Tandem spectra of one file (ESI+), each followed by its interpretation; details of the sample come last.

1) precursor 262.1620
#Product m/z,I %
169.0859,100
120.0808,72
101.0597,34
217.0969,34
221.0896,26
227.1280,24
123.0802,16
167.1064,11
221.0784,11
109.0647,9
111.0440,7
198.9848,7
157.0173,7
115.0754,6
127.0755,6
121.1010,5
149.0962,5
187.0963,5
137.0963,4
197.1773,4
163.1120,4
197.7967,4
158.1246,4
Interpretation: Small ions: 121.1010 C9H13+, 120.0808 C8H10N+. Eluted at 162 s.

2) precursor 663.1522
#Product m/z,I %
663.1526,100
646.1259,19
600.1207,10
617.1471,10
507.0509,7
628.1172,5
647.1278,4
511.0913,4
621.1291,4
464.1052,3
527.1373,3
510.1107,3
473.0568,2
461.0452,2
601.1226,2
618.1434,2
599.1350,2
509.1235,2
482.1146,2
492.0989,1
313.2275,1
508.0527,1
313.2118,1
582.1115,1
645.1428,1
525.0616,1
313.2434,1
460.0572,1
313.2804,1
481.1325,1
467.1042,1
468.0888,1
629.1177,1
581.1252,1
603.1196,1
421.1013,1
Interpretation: Tentative formulas, best first: C25H31N2O19+ (score 0.76, explains 91%). Under C25H31N2O19+: peaks explained: 646.1259 C25H28NO19+, 645.1428 C25H29N2O18+, 628.1172 C25H26NO18+, 621.1291 C24H29O19+, 617.1471 C24H29N2O17+, 603.1196 C24H27O18+, 600.1207 C24H26NO17+, 599.1350 C24H27N2O16+, 582.1115 C24H24NO16+, 581.1252 C24H25N2O15+, 510.1107 C18H24NO16+, 509.1235 C18H25N2O15+, 492.0989 C18H22NO15+, 482.1146 C17H24NO15+, 473.0568 C18H17O15+, 467.1042 C17H23O15+, 464.1052 C17H22NO14+, 460.0572 C13H18NO17+, 421.1013 C22H17N2O7+. Neutral losses: NH3 to 646.1259, H2O + NH3 to 628.1172, CH2O2 to 617.1471, CH2O2 + H2O to 599.1350. Eluted at 244 s.

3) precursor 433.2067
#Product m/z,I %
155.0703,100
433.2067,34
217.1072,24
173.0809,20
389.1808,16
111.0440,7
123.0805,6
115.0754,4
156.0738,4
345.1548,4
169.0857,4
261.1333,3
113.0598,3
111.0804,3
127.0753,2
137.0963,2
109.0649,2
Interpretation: [M+H]+ of C20H32O10; best candidate, uncertain: 1,4,7,14,17,20-hexaoxacyclohexacosane-8,13,21,26-tetrone, O=C1CCCCC(=O)OCCOCCOC(=O)CCCCC(=O)OCCOCCO1. Likely class: Carboxylic acids and derivatives. Eluted at 288 s.
Annotated peaks: m/z 433.2067 precursor; m/z 389.1808 C18H29O9+ (C2H4O lost); m/z 217.1072 C10H17O5+; m/z 173.0809 C8H13O4+; m/z 155.0703 C8H11O3+; m/z 123.0805 C8H11O+; m/z 115.0754 C6H11O2+; m/z 111.0440 C6H7O2+
Ranked candidates for C20H32O10 [M+H]+: 1,4,7,14,17,20-hexaoxacyclohexacosane-8,13,21,26-tetrone, O=C1CCCCC(=O)OCCOCCOC(=O)CCCCC(=O)OCCOCCO1 0.65; other 0.35

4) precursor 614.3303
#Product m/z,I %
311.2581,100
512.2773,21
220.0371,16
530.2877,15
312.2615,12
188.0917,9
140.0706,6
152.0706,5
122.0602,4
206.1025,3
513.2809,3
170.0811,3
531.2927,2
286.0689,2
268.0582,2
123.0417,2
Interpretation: Likely formula C27H52NO12P ([M+H]+, ion C27H53NO12P+). Likely class: Glycerophospholipids. Eluted at 405 s.
Annotated peaks: m/z 530.2877 C26H45NO8P+ (CH8O4 lost); m/z 512.2773 C26H43NO7P+; m/z 311.2581 C19H35O3+; m/z 220.0371 C7H11NO5P+; m/z 188.0917 C8H14NO4+; m/z 152.0706 C8H10NO2+; m/z 140.0706 C7H10NO2+
Ranked candidates for C27H52NO12P [M+H]+: CCCCCCC=CCCCCCCCC(=O)OCC(O)COP(=O)(O)OCCNCC1(O)OCC(O)C(O)C1O (in silico) 0.13; CCCCCCC=CCCCCCCCC(=O)OC(CO)COP(=O)(O)OCCNCC1(O)OCC(O)C(O)C1O (in silico) 0.06; other 0.81

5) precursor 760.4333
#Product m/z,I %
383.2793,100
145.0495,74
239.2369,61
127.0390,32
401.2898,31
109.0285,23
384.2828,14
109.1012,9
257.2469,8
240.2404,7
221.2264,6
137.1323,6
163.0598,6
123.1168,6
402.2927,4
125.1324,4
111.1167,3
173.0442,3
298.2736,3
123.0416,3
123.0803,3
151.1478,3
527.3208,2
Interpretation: Small ions: 137.1323 C10H17+, 123.1168 C9H15+, 109.1012 C8H13+, 109.0285 C6H5O2+. Eluted at 417 s.

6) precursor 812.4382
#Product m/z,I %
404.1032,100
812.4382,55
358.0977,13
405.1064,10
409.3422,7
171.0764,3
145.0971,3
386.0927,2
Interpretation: Tentative composition C40H63N5NaO11+. Another ion of the same compound would help confirm this. Eluted at 503 s.

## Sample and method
Source: Streptomyces sp.
MS platform: Q Exactive
Sample: extract: methanol; method: C18 reversed phase, positive mode DDA, Q Exactive; material: culture extract; medium: ISP-2 agar; time: 14 days
Project: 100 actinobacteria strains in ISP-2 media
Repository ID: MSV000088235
